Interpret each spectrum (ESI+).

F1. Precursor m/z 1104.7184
300.283 8; 622.036 12; 664.629 12 C42H82NO4+; 665.612 6 C42H81O5+; 680.659 17 C43H86NO4+; 681.672 10; 682.570 13; 682.635 100 C42H84NO5+; 683.640 54; 684.647 11 C42H87NO3P+
What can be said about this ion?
Ion C54H107NO19P+, likely [M+H]+ of C54H106NO19P; structure open. This scan alone may not settle the call. Confidence 0.70. Elutes at 6.8 min.
Candidates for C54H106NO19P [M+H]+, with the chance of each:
MIPC-D (C24), CCCCCCCCCCCCCCCCCCCCCC(O)C(O)C(=O)NC(COP(=O)(O)OC1C(O)C(O)C(O)C(O)C1OC1OC(CO)C(O)C(O)C1O)C(O)C(O)CCCCCCCCCCCCCC: 19%
none of these: 81%

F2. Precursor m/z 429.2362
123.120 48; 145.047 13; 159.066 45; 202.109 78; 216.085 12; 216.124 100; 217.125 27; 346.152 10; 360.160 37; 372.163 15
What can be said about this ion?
No confident formula. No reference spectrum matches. Elutes at 3.7 min.

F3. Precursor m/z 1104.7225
265.252 5 C18H33O+; 300.290 5 C18H38NO2+; 664.635 7; 665.637 5; 680.654 15; 681.695 7 C48H89O+; 682.568 6; 682.635 100 C42H84NO5+; 683.637 43; 684.641 18
What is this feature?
Tentatively MIPC-D (C24), CCCCCCCCCCCCCCCCCCCCCC(O)C(O)C(=O)NC(COP(=O)(O)OC1C(O)C(O)C(O)C(O)C1OC1OC(CO)C(O)C(O)C1O)C(O)C(O)CCCCCCCCCCCCCC or a related isomer (C54H106NO19P, [M+H]+). Confidence 0.52. Elutes at 7.5 min.
Candidates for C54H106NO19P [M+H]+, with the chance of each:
MIPC-D (C24), CCCCCCCCCCCCCCCCCCCCCC(O)C(O)C(=O)NC(COP(=O)(O)OC1C(O)C(O)C(O)C(O)C1OC1OC(CO)C(O)C(O)C1O)C(O)C(O)CCCCCCCCCCCCCC: 16%
none of these: 84%

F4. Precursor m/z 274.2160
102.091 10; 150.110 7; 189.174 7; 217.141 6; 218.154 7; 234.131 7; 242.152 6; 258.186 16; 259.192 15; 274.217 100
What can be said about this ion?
Best ion formula, uncertain: C18H28NO+. Elutes at 7.4 min.

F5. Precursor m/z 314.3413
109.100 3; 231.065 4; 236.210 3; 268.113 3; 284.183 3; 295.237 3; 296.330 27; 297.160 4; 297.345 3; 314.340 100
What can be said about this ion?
Ranked ion formulas (unconfirmed): C20H44NO+ 0.51. The first would be C20H43NO as [M+H]+. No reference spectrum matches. Elutes at 7.0 min.

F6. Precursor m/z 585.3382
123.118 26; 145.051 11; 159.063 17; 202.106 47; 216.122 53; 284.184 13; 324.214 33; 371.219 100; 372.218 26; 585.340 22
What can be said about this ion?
By mass alone: 123.118 C9H15+. No confident formula. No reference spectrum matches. Elutes at 4.8 min.

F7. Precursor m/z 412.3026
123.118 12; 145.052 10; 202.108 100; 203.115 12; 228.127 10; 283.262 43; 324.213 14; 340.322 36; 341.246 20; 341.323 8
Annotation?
Losses from the precursor: C5H7NO3 to 283.262. By mass alone: 123.118 C9H15+. No confident formula. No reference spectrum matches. Elutes at 6.3 min.

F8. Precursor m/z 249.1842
119.051 4; 124.090 4; 137.060 21 C8H9O2+; 148.087 8; 177.094 6; 191.101 4; 193.123 100 C12H17O2+ (C4H8 lost); 194.119 7; 213.080 5; 249.187 14 C16H25O2+ (precursor)
Best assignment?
Ion C16H25O2+, likely [M+H]+ of C16H24O2; structure open. This scan alone may not settle the call. Confidence 0.78. Elutes at 6.1 min.
Candidates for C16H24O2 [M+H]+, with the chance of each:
3',5'-Bis(tert-butyl)-4'-hydroxyacetophenone, CC(=O)c1cc(C(C)(C)C)c(O)c(C(C)(C)C)c1: 11%
none of these: 89%

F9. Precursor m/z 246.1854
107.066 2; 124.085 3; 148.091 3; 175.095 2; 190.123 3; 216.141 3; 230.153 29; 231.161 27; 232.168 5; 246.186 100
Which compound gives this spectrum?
Composition C16H24NO+; not identified further. This scan alone may not settle the call. Elutes at 6.7 min.

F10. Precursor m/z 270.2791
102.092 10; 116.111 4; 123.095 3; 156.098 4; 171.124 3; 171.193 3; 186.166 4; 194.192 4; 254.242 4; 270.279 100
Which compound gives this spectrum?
Ion C17H36NO+, likely [M+H]+ of C17H35NO; structure open. Elutes at 7.4 min.

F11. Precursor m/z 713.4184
123.116 4; 159.069 5; 166.160 7 C11H20N+; 216.123 100 C10H18NO4+; 217.128 8; 242.139 7 C12H20NO4+; 298.202 13 C16H28NO4+; 499.302 16 C25H43N2O8+; 500.299 5; 713.422 10 C36H61N2O12+ (precursor)
What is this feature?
Best ion formula, uncertain: C36H61N2O12+. Confidence 0.67. Elutes at 3.3 min.

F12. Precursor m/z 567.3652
123.120 7; 202.108 100 C9H16NO4+; 203.109 17; 284.173 5 C11H26NO7+; 324.216 7; 327.224 8; 367.262 6 C20H35N2O4+; 485.289 37; 486.287 6 C28H40NO6+ (C2H11NO2 lost); 567.363 53 C30H51N2O8+ (precursor)
Identity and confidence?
Ion C30H51N2O8+, likely [M+H]+ of C30H50N2O8; structure open. Confidence 0.85. Elutes at 2.9 min.

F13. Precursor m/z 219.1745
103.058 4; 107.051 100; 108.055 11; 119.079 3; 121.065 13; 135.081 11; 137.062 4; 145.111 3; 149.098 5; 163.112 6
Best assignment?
Best ion formula, uncertain: C15H23O+. This spectrum alone may not be enough to confirm it. Much of the strong signal is not assigned to this ion. Elutes at 6.0 min.

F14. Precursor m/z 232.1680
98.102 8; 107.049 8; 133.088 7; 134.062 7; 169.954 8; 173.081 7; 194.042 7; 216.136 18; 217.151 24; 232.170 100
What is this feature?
Composition C15H22NO+; not identified further. This scan alone may not settle the call. Elutes at 6.6 min.

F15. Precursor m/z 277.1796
131.086 18 C10H11+; 159.083 15; 159.115 14; 173.135 14; 177.090 22; 179.108 73 C11H15O2+ (C6H10O lost); 221.114 30; 235.171 100 C15H23O2+ (C2H2O lost); 236.173 11; 277.179 11 C17H25O3+ (precursor)
Identity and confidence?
Ion C17H25O3+, likely [M+H]+ of C17H24O3; structure open. Confidence 0.81. Elutes at 6.2 min.

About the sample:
Mass spectrometer: maXis
Run type: blank
Method: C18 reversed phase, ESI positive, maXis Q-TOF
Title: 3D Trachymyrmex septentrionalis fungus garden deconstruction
